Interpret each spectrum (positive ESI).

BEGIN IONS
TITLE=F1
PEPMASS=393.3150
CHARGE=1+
57.070 8 C4H9+
69.070 34 C5H9+
71.086 3 C5H11+
81.070 4 C6H9+
83.086 10 C6H11+
95.086 4 C7H11+
107.086 2 C8H11+
109.101 6 C8H13+
121.101 3 C9H13+
123.117 2 C9H15+
125.132 3 C9H17+
143.086 2 C11H11+
149.023 8
150.027 5
154.050 7
155.085 2 C12H11+
157.101 3 C12H13+
173.096 19 C12H13O+
182.118 10
196.097 7
199.112 3 C14H15O+
210.113 5
211.148 3 C16H19+
213.128 2 C15H17O+
213.164 3 C16H21+
215.143 2 C15H19O+
225.164 3 C17H21+
227.143 3 C16H19O+
241.159 2 C17H21O+
251.180 2 C19H23+
253.159 4 C18H21O+
267.174 6 C19H23O+
268.182 49 C19H24O+•
269.188 10
375.305 2 C28H39+ loss of H2O
393.315 100 C28H41O+ (precursor)
END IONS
[M+H]+ of C28H40O; best candidate, uncertain: Ergosta-4,6,8(14),22-tetraen-3-one, CC(C)C(C)C=CC(C)C1CCC2=C3C=CC4=CC(=O)CCC4(C)C3CCC21C. (p = 0.65). It comes off at 540 s.
Chance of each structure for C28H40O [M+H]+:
Ergosta-4,6,8(14),22-tetraen-3-one, CC(C)C(C)C=CC(C)C1CCC2=C3C=CC4=CC(=O)CCC4(C)C3CCC21C (0.65)
other (0.35)

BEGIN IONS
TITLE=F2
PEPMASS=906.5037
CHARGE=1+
71.049 6 C4H7O+
71.086 44 C5H11+
72.089 1
81.034 8 C5H5O+
81.070 2
86.096 2
95.086 1
97.028 7 C5H5O2+
99.080 92 C6H11O+
100.084 3
102.091 1
104.107 7
109.028 100 C6H5O2+
109.101 1
110.032 3
127.039 41 C6H7O3+
127.112 3
128.042 1
139.039 6 C7H7O3+
169.050 29 C8H9O4+
170.053 1
197.081 3
225.112 4
239.091 2
243.123 2
267.123 3
285.133 14 C14H21O6+
286.136 1
305.980 14
306.982 3
313.165 1
341.197 1
401.217 1
471.258 2
906.490 3
END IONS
Ion formula probably C44H76NO18+. (p = 0.69). It comes off at 540 s.

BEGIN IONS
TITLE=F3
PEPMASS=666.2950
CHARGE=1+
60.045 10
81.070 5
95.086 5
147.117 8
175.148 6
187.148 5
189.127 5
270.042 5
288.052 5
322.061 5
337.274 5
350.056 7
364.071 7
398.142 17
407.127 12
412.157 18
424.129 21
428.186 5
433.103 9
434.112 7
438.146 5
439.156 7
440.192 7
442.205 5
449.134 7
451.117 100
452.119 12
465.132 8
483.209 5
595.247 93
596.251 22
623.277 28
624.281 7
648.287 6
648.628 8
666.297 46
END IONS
Fragments with one fitting formula: 147.117 C11H15+, 95.086 C7H11+, 81.070 C6H9+, 60.045 C2H6NO+. It comes off at 535 s.

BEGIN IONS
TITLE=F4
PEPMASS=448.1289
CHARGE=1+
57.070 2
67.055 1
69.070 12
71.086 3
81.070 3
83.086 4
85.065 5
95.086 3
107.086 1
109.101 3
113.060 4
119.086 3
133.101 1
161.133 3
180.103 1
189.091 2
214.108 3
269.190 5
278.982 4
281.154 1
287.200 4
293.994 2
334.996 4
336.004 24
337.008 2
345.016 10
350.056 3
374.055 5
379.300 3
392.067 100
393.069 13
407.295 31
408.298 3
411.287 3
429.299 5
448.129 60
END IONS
Losses from the precursor: C4H8 to 392.067. Fragments with one fitting formula: 69.070 C5H9+. It comes off at 534 s.

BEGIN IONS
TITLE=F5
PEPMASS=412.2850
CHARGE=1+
57.070 14 C4H9+
69.070 71 C5H9+
70.073 13
81.070 9 C6H9+
83.086 19 C6H11+
95.086 9 C7H11+
97.065 6 C6H9O+
107.086 8 C8H11+
109.101 10 C8H13+
119.086 6 C9H11+
121.101 6 C9H13+
125.133 6 C9H17+
133.101 6 C10H13+
143.086 10 C11H11+
145.101 5 C11H13+
147.117 5 C11H15+
170.118 16 C9H16NO2+
182.118 70 C10H16NO2+
189.091 5 C12H13O2+
190.095 7
196.097 11 C10H14NO3+
196.134 7 C11H18NO2+
201.164 5 C15H21+
213.164 16 C16H21+
214.107 100
215.111 7
217.195 10 C16H25+
224.165 6 C13H22NO2+
225.164 11 C17H21+
231.174 10 C16H23O+
285.184 6
286.189 6
287.196 8
384.290 9 C25H38NO2+ loss of CO
394.274 26 C26H36NO2+ loss of H2O
412.285 59 C26H38NO3+ (precursor)
END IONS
C26H38NO3+; most likely C26H37NO3 as [M+H]+. No structure assigned. (p = 0.78). It comes off at 540 s.

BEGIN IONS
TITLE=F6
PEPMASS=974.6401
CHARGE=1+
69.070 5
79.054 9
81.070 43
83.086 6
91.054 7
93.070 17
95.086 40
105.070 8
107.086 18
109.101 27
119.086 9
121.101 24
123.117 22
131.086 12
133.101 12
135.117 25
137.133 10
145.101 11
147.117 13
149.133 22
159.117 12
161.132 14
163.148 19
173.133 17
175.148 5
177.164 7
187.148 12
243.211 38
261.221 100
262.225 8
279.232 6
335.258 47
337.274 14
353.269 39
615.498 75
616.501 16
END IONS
Fragments with one fitting formula: 173.133 C13H17+, 163.148 C12H19+, 161.132 C12H17+, 159.117 C12H15+, 149.133 C11H17+, 147.117 C11H15+, 145.101 C11H13+, 137.133 C10H17+, 135.117 C10H15+, 133.101 C10H13+, 131.086 C10H11+, 123.117 C9H15+, 121.101 C9H13+, 119.086 C9H11+, 109.101 C8H13+, 107.086 C8H11+, 105.070 C8H9+, 95.086 C7H11+, 93.070 C7H9+, 91.054 C7H7+, 83.086 C6H11+, 81.070 C6H9+, 79.054 C6H7+, 69.070 C5H9+. It comes off at 537 s.

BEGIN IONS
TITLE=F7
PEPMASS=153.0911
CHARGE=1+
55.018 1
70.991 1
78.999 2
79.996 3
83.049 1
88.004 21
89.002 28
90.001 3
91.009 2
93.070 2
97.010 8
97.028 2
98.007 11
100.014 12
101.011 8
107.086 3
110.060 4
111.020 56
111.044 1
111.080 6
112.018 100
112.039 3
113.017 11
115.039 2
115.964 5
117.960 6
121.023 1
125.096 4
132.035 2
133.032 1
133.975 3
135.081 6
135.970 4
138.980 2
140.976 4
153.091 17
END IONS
Ion formula C9H13O2+; adduct and structure open. This scan alone may not settle the call. Much of the strong signal is not assigned to this ion. It comes off at 538 s.

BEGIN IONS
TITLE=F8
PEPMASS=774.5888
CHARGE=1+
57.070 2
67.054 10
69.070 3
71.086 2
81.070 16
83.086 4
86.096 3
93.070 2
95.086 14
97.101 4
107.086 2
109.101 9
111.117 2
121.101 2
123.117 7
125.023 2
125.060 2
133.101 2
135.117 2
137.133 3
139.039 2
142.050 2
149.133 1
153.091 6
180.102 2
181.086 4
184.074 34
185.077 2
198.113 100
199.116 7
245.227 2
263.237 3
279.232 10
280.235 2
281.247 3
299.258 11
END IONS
Fragments with one fitting formula: 123.117 C9H15+, 109.101 C8H13+, 95.086 C7H11+, 81.070 C6H9+, 67.054 C5H7+. It comes off at 534 s.

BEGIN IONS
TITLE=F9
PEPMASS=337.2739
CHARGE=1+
55.055 20 C4H7+
57.034 14 C3H5O+
57.070 8 C4H9+
67.054 41 C5H7+
69.070 37 C5H9+
79.054 9 C6H7+
81.070 59 C6H9+
83.086 26 C6H11+
91.054 6 C7H7+
93.070 13 C7H9+
95.086 50 C7H11+
97.101 17 C7H13+
105.070 7 C8H9+
107.086 11 C8H11+
109.101 23 C8H13+
119.086 6 C9H11+
121.101 11 C9H13+
123.117 13 C9H15+
133.101 9 C10H13+
135.117 9 C10H15+
137.133 6 C10H17+
147.117 9 C11H15+
149.132 6 C11H17+
161.133 6 C12H17+
226.951 6
229.960 12
230.963 8
231.955 42
235.987 6
240.967 13
240.992 15
296.061 6
297.054 11
314.072 10
315.065 21
337.274 100 C21H37O3+ (precursor)
END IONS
Likely the lipid MG 18:2 (C21H38O4, [M+H-H2O]+). (p = 0.73). It comes off at 537 s.

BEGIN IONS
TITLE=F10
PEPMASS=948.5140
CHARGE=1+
67.054 2
70.096 1
71.086 12 C5H11+
81.034 6 C5H5O+
81.070 3
83.086 1
93.070 1
95.086 3
97.029 3
99.081 31 C6H11O+
109.029 100 C6H5O2+
110.032 4
127.039 21 C6H7O3+
139.039 5 C7H7O3+
163.039 3
169.050 33 C8H9O4+
170.053 2
225.113 1
267.123 3
443.228 4
948.514 10 C46H78NO19+ (precursor)
END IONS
Ion formula probably C46H78NO19+. (p = 0.60). It comes off at 535 s.

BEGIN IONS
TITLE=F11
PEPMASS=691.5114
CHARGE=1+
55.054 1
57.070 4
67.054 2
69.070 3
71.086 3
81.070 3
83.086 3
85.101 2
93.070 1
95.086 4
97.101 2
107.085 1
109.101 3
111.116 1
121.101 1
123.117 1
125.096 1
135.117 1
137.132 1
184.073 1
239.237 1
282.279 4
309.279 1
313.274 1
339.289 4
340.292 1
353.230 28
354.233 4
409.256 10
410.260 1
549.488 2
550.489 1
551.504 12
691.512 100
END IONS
Fragments with one fitting formula: 109.101 C8H13+, 97.101 C7H13+, 95.086 C7H11+, 85.101 C6H13+, 83.086 C6H11+, 81.070 C6H9+, 71.086 C5H11+, 69.070 C5H9+, 67.054 C5H7+, 57.070 C4H9+. It comes off at 540 s.

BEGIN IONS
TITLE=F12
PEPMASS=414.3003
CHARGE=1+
57.070 5 C4H9+
58.065 28 C3H8N+
69.070 19 C5H9+
81.070 5 C6H9+
83.086 6 C6H11+
95.086 7 C7H11+
109.101 6 C8H13+
119.086 24 C9H11+
121.101 6 C9H13+
123.117 6 C9H15+
135.117 5 C10H15+
145.101 6 C11H13+
149.133 8 C11H17+
170.118 33 C9H16NO2+
171.120 5
171.149 8
182.118 24 C10H16NO2+
183.121 12
187.148 9 C14H19+
196.097 9 C10H14NO3+
196.133 14 C11H18NO2+
199.145 6
201.164 9 C15H21+
203.180 6 C15H23+
210.148 7
214.108 100
215.111 25
219.211 9 C16H27+
227.180 7 C17H23+
256.181 7
302.150 6
312.170 19
395.277 12
396.289 40 C26H38NO2+ loss of H2O
397.294 7
414.299 59 C26H40NO3+ (precursor)
END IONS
C26H40NO3+; most likely C26H39NO3 as [M+H]+. No structure assigned. (p = 0.97). It comes off at 537 s.
Chance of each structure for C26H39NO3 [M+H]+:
CC=C(C)C1C=CC2CC(C)CC(C)C2C1C(O)=C1C(=O)C(C(C)CC)N(C)C1=O (0.08)
Trichobotrysin E, CC=C(C)C1C(C)=CC2CCCC(C)C2C1C(O)=C1C(=O)C(C(C)CC)N(C)C1=O (0.08)
other (0.84)

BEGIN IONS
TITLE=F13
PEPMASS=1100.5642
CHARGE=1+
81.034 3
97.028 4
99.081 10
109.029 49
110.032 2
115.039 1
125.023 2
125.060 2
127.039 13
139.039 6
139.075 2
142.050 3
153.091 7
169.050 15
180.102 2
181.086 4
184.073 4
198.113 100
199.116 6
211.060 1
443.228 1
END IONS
Fragments with one fitting formula: 169.050 C8H9O4+, 139.039 C7H7O3+, 127.039 C6H7O3+, 109.029 C6H5O2+, 99.081 C6H11O+. It comes off at 536 s.

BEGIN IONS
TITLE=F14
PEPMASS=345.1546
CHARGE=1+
67.054 18 C5H7+
69.070 11 C5H9+
71.086 68 C5H11+
81.034 37 C5H5O+
81.070 22 C6H9+
93.070 12 C7H9+
95.049 68 C6H7O+
95.086 22 C7H11+
99.081 71 C6H11O+
102.092 15
107.086 22 C8H11+
109.029 100 C6H5O2+
109.101 73 C8H13+
119.086 13 C9H11+
121.101 22 C9H13+
123.044 70 C7H7O2+
123.117 14 C9H15+
125.060 19 C7H9O2+
127.039 88 C6H7O3+
133.101 13 C10H13+
135.117 25 C10H15+
141.054 12 C7H9O3+
145.101 20 C11H13+
147.117 23 C11H15+
155.070 49 C8H11O3+
159.117 11 C12H15+
169.050 13 C8H9O4+
187.149 19 C14H19+
189.164 26 C14H21+
191.180 31
201.164 11
203.107 12 C13H15O2+
295.206 32
313.216 18
327.196 14
327.232 22
END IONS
Ion formula probably C16H25O8+. (p = 0.77). It comes off at 537 s.

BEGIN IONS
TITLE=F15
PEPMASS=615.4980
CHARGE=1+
55.055 13 C4H7+
67.054 57 C5H7+
69.070 19 C5H9+
79.054 18 C6H7+
81.070 80 C6H9+
83.086 17 C6H11+
91.054 12 C7H7+
93.070 33 C7H9+
95.086 69 C7H11+
97.101 10 C7H13+
105.070 15 C8H9+
107.086 25 C8H11+
109.101 37 C8H13+
119.086 16 C9H11+
121.101 30 C9H13+
123.117 23 C9H15+
131.086 13 C10H11+
133.101 16 C10H13+
135.117 22 C10H15+
137.133 10 C10H17+
145.101 12 C11H13+
147.117 16 C11H15+
149.133 17 C11H17+
159.117 10 C12H15+
161.133 14 C12H17+
163.148 10 C12H19+
173.133 12 C13H17+
175.148 7 C13H19+
187.148 9 C14H19+
243.211 10 C18H27+
261.221 26 C18H29O+
335.257 38 C21H35O3+
337.235 100
337.274 23 C21H37O3+
338.239 10
597.489 7 C39H65O4+ loss of H2O
END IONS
Ion formula C39H67O5+; adduct and structure open. (p = 0.99). It comes off at 540 s.

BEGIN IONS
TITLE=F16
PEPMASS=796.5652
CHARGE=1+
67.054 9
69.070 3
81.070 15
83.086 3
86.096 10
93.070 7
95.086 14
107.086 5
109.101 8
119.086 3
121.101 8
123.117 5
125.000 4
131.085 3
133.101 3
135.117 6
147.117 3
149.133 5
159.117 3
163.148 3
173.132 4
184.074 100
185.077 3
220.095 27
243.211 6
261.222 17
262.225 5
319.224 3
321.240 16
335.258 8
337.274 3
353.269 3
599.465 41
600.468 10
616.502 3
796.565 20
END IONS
Fragments with one fitting formula: 149.133 C11H17+, 135.117 C10H15+, 123.117 C9H15+, 121.101 C9H13+, 109.101 C8H13+, 107.086 C8H11+, 95.086 C7H11+, 93.070 C7H9+, 86.096 C5H12N+, 81.070 C6H9+, 67.054 C5H7+. It comes off at 538 s.

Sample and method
Source: Alternaria
Instrument: Q Exactive
Material: fungal culture extract
Extract: ethyl acetate
Time: 3 weeks
Method: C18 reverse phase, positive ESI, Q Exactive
Title: Chemical and Genetic Fungal Diversity
MassIVE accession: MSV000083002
